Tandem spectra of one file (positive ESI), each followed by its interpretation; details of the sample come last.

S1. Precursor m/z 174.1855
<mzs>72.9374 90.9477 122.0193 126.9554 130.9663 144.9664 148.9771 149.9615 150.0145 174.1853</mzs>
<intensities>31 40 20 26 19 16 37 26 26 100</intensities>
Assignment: Best ion formula, uncertain: C10H24NO+. Much of the strong signal is not assigned to this ion. RT 1.0 min.

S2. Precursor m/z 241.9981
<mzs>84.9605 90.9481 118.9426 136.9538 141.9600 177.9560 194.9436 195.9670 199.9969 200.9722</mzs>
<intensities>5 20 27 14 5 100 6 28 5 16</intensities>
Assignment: Likely inorganic or metal-containing ion. RT 1.0 min.

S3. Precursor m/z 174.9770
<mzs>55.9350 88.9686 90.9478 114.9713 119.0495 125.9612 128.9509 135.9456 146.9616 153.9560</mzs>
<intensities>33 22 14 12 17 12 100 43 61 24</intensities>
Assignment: Likely inorganic or metal-containing ion. RT 6.6 min.

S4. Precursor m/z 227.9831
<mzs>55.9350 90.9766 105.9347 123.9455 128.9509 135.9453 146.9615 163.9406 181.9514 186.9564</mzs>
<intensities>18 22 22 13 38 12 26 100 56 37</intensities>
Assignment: Likely inorganic or metal-containing ion. RT 6.9 min.

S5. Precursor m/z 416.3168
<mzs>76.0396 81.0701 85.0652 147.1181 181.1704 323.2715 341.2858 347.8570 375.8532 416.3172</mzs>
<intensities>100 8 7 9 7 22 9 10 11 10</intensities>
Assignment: [M+H-H2O]+ of C26H43NO4, probably Glycolithocholic acid, CC(CCC(=O)NCC(=O)O)C1CCC2C3CCC4CC(O)CCC4(C)C3CCC12C. Likely class: Steroids and steroid derivatives. This scan alone may not settle the call. RT 8.0 min.
Peak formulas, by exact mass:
76.0396 = C2H6NO2+
81.0701 = C6H9+
85.0652 = C5H9O+
416.3172 = C26H42NO3+ (precursor)
Ranked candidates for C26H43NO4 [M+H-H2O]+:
Glycolithocholic acid, CC(CCC(=O)NCC(=O)O)C1CCC2C3CCC4CC(O)CCC4(C)C3CCC12C (73%)
other (27%)

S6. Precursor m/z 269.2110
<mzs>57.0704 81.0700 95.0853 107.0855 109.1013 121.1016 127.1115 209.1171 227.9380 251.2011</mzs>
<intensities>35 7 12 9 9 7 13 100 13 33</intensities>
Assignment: Best ion formula, uncertain: C16H29O3+. Much of the strong signal is not assigned to this ion. RT 8.4 min.

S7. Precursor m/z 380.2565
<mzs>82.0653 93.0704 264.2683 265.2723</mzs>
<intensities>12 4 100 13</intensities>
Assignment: Probably SPBP 18:1;O2, C18H38NO5P, as [M+H]+. RT 9.1 min.

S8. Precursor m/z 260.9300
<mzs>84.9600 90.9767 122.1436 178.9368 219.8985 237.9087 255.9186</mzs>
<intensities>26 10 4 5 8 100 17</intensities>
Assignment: Likely inorganic or metal-containing ion. RT 9.2 min.

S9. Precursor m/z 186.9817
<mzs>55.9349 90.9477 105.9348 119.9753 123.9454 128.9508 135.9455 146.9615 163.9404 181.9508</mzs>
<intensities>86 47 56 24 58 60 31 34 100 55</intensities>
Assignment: Likely inorganic or metal-containing ion. RT 10.8 min.

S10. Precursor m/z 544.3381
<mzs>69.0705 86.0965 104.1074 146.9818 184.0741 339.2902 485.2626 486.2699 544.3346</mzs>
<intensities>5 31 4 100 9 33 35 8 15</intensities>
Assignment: Probably LPC 18:1, C26H52NO7P, as [M+Na]+. RT 11.3 min.
Peak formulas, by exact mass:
69.0705 = C5H9+
86.0965 = C5H12N+
104.1074 = C5H14NO+
146.9818 = C2H5NaO4P+
339.2902 = C21H39O3+
485.2626 = C23H43NaO7P+ (C3H9N lost)
544.3346 = C26H52NNaO7P+ (precursor)

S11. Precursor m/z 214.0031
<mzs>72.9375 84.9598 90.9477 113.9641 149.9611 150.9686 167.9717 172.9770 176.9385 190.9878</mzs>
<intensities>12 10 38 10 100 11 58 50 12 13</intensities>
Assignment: Likely inorganic or metal-containing ion. RT 11.3 min.

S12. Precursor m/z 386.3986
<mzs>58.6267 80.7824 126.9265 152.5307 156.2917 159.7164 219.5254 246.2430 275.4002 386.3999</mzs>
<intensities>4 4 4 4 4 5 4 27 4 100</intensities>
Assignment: The ion is C24H52NO2+. This scan alone may not settle the call. RT 11.8 min.

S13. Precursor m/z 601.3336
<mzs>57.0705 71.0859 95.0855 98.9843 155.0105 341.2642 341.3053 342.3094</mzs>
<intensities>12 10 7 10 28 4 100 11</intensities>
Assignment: Probably LPI 18:0, C27H53O12P, as [M+H]+. RT 12.4 min.
Peak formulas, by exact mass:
57.0705 = C4H9+
71.0859 = C5H11+
95.0855 = C7H11+
98.9843 = H4O4P+
155.0105 = C3H8O5P+
341.3053 = C21H41O3+

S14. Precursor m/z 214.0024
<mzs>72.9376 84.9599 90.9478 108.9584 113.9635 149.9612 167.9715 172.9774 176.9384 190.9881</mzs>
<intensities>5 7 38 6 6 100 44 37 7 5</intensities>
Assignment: Likely inorganic or metal-containing ion. RT 13.5 min.

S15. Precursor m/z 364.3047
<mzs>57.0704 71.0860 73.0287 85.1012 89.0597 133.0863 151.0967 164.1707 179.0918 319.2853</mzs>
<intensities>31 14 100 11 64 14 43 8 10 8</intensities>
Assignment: [M+NH4]+ of C19H38O5; probably 2-[2-(2-dodecoxyethoxy)ethoxy]ethyl formate, CCCCCCCCCCCCOCCOCCOCCOC=O or a near isomer. Likely class: Carboxylic acids and derivatives. RT 15.7 min.
Peak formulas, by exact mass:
57.0704 = C4H9+
71.0860 = C5H11+
73.0287 = C3H5O2+
85.1012 = C6H13+
151.0967 = C6H15O4+
179.0918 = C7H15O5+
319.2853 = C18H39O4+ (CH3NO lost)
Ranked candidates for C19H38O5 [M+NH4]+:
2-[2-(2-dodecoxyethoxy)ethoxy]ethyl formate, CCCCCCCCCCCCOCCOCCOCCOC=O (72%)
other (28%)

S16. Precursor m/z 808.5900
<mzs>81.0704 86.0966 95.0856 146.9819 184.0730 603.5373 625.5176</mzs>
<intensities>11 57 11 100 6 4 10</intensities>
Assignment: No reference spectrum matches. No formula scored well. RT 16.6 min.

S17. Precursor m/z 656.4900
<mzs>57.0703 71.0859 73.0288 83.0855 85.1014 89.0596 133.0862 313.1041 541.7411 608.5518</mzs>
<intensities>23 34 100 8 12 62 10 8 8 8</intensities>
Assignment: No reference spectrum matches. Formula candidates: C40H66NO6+ (61% of fragment height); C37H70NO6S+ (70% of fragment height). If C40H66NO6+: assigned ions: 85.1014 C6H13+, 83.0855 C6H11+, 73.0288 C3H5O2+, 71.0859 C5H11+, 57.0703 C4H9+. RT 16.9 min.

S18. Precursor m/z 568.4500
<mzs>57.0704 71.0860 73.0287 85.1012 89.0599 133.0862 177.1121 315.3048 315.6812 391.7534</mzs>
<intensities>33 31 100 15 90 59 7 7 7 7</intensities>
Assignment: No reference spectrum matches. No formula scored well. RT 17.1 min.

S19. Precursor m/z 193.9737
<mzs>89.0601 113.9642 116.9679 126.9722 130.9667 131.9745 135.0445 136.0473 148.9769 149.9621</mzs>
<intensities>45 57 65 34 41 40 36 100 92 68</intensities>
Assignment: Likely inorganic or metal-containing ion. RT 17.8 min.

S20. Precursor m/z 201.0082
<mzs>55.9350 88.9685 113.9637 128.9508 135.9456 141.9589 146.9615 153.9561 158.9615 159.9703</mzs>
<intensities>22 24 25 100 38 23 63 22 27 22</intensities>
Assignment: Likely inorganic or metal-containing ion. RT 18.0 min.

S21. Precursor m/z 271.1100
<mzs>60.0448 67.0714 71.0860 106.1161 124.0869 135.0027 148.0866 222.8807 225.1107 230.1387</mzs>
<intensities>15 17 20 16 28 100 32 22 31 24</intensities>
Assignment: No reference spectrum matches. No formula scored well. RT 19.9 min.

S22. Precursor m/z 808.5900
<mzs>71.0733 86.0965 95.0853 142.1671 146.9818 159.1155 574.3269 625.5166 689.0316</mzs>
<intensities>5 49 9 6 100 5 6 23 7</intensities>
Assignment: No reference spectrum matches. No formula scored well. RT 20.4 min.

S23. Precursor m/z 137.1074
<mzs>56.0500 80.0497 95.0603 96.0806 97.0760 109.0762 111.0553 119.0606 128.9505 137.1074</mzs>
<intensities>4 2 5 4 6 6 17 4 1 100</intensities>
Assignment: The ion is C8H13N2+. RT 20.4 min.
Peak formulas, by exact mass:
56.0500 = C3H6N+ (C5H7N lost)
80.0497 = C5H6N+ (C3H7N lost)
95.0603 = C5H7N2+ (C3H6 lost)
96.0806 = C6H10N+ (C2H3N lost)
97.0760 = C5H9N2+ (C3H4 lost)
109.0762 = C6H9N2+ (C2H4 lost)
137.1074 = C8H13N2+ (precursor)
Ranked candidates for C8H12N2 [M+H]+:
2-Isopropyl-5-methylpyrazine, Cc1cnc(C(C)C)cn1 (14%)
2-ethyl-3,5-dimethylpyrazine, CCc1ncc(C)nc1C (8%)
2,3,5,6-Tetramethylpyrazine, Cc1nc(C)c(C)nc1C (6%)
3-Ethyl-2,5-dimethylpyrazine, CCc1nc(C)cnc1C (4%)
other (68%)

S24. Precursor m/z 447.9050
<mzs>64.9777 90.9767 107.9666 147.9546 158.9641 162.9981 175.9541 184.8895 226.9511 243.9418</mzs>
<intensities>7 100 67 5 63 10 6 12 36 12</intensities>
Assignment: Likely inorganic or metal-containing ion. RT 20.9 min.

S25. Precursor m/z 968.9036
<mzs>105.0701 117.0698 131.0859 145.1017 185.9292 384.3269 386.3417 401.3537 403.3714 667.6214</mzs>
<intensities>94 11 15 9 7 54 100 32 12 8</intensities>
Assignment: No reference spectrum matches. No formula scored well. RT 22.4 min.

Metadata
MS platform: Q-Exactive plus
Study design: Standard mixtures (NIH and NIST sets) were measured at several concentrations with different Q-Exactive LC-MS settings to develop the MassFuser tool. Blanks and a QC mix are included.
Preparation in this study: Standard mixtures injected at 5 or 25 uL on Q-Exactive Plus; MS1 resolution 17K or 35K; data-dependent MS2 TOP4 or TOP8.
Material: NIST standard mixture
Method: MS1 resolution 17K, TOP4
Dose: 0.1 relative concentration
Run type: standard
Project: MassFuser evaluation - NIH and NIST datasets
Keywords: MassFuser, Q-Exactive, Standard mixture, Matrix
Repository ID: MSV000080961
